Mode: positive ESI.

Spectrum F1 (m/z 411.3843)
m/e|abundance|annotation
81.0717|4|
83.0867|3|
89.0612|4|
109.0769|3|
109.1015|100|C8H13+
110.1050|16|
127.1107|21|
128.1136|6|
189.1639|2|
241.1221|4|
267.2712|7|
268.2695|2|
393.3685|11|
394.3898|4|
407.7708|2|
411.3867|9|C26H51O3+ (precursor)
Best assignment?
The ion is C26H51O3+. This scan alone may not settle the call. RT 8.3 min.

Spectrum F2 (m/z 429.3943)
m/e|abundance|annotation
81.0699|4|
95.0905|4|
99.1169|5|C7H15+
109.1018|100|C8H13+
110.1062|11|
127.0955|3|
127.1141|19|
128.1241|4|
161.0588|2|
180.9846|3|
181.0005|3|
182.9610|3|
198.9918|2|
249.2445|3|
267.2736|4|
277.1049|3|
347.1496|2|
393.3777|18|
394.3822|11|
411.3901|4|
414.1010|2|
427.2975|13|
Best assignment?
The ion is C26H53O4+. This scan alone may not settle the call. RT 8.3 min.

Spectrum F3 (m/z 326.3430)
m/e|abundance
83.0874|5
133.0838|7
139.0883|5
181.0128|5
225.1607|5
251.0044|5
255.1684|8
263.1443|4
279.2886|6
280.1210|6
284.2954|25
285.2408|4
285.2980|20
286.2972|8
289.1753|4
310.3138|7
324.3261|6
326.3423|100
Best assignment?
The ion is C21H44NO+. This scan alone may not settle the call. RT 8.4 min.

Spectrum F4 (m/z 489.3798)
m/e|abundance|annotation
87.0437|4|
108.0860|5|
109.1051|4|
117.0949|8|
123.1215|4|
133.0866|5|
147.1156|3|
157.1248|3|
165.0932|4|
209.1886|3|
255.2287|4|
311.2945|100|C20H39O2+ (loss of C7H14O5)
312.2990|16|
313.2998|7|
323.2495|5|
338.3214|4|
339.3077|4|
363.1569|5|
429.2510|4|
432.2600|4|
487.2937|4|
487.3260|6|
What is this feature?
Tentative composition C27H53O7+. RT 8.4 min.
Chance of each structure for C27H52O7 [M+H]+: CCCCCCCCCCCCCCCCCC(=O)OCCOCCOCCOCCC(=O)O (0.10); CCCCCCCCCCCCCCCCCC(=O)OCCOCCOCCOCC(=O)OC (0.10); bhos#38, CC1OC(OCCCCCCCCCCCCCCCCCCC(O)CC(=O)O)C(O)CC1O (0.04); none of these (0.76)

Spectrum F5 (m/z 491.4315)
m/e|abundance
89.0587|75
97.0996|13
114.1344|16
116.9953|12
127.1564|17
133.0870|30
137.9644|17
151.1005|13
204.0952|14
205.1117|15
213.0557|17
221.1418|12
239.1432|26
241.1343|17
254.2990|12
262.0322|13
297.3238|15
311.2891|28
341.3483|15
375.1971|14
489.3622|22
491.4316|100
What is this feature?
Tentative composition C28H59O6+. This scan alone may not settle the call. RT 8.5 min.

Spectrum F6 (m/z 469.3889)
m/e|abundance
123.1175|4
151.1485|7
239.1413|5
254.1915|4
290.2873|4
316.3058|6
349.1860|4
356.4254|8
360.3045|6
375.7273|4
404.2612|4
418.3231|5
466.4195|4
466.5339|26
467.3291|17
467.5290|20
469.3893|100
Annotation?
Fragments with one fitting formula: 151.1485 C11H19+, 123.1175 C9H15+. No formula scored well. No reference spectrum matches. RT 8.5 min.

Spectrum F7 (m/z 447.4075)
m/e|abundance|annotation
85.1013|7|C6H13+
89.0601|63|
95.0899|14|
99.0789|9|
99.1198|18|
107.0760|8|
111.1219|11|
123.0837|9|
123.1212|9|
128.8253|7|
133.0880|43|
142.1646|8|
160.9647|10|
195.1232|100|C8H19O5+
211.2425|14|C15H31+
226.0419|8|
270.3118|10|
329.2472|9|
339.3009|8|
445.2434|34|
445.3546|13|
447.4060|82|C26H55O5+ (precursor)
Identity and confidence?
Tentatively 2-[2-[2-(2-octadecoxyethoxy)ethoxy]ethoxy]ethanol, CCCCCCCCCCCCCCCCCCOCCOCCOCCOCCO or a related isomer (C26H54O5, [M+H]+). This scan alone may not settle the call. RT 8.5 min.
Chance of each structure for C26H54O5 [M+H]+: 2-[2-[2-(2-octadecoxyethoxy)ethoxy]ethoxy]ethanol, CCCCCCCCCCCCCCCCCCOCCOCCOCCOCCO (0.52); none of these (0.48)

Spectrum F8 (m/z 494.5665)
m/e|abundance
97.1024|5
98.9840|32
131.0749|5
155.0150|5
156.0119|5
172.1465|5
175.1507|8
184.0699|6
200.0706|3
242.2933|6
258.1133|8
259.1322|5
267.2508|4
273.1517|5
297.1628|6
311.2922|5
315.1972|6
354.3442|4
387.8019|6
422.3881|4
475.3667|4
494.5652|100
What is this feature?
Tentative composition C34H72N+. This scan alone may not settle the call. RT 8.5 min.

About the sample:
Sample origin: Homo sapiens
Mass spectrometer: maXis
Study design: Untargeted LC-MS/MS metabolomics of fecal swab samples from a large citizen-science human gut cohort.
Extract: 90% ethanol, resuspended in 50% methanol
Material: feces
Title: AmericanGut3K dataset
Keywords: Fecal
MassIVE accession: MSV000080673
